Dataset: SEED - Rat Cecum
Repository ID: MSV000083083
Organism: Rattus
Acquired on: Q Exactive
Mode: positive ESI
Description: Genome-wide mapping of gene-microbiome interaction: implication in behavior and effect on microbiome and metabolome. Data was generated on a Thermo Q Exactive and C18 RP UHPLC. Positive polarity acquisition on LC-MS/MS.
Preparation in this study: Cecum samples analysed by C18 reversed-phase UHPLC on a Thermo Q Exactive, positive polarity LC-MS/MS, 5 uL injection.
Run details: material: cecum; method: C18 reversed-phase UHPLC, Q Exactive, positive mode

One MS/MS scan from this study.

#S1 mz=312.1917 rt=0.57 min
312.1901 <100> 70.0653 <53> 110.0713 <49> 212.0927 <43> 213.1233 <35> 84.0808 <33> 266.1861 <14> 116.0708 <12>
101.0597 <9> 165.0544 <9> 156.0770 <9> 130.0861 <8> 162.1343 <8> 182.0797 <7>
Ion formula probably C15H26N3O4+.
Peak assignments: m/z 70.0653 C4H8N+ | m/z 84.0808 C5H10N+ | m/z 101.0597 C5H9O2+ | m/z 110.0713 C5H8N3+ | m/z 116.0708 C5H10NO2+ | m/z 130.0861 C6H12NO2+ | m/z 156.0770 C6H10N3O2+ | m/z 165.0544 C9H9O3+ | m/z 213.1233 C10H17N2O3+ (C5H9NO lost) | m/z 266.1861 C14H24N3O2+ (CH2O2 lost) | m/z 312.1901 C15H26N3O4+ (precursor)
Possible structures for C15H25N3O4 [M+H]+ (probability): Val-pro-pro, CC(C)C(N)C(=O)N1CCCC1C(=O)N1CCCC1C(=O)O: 44% | not listed: 56%
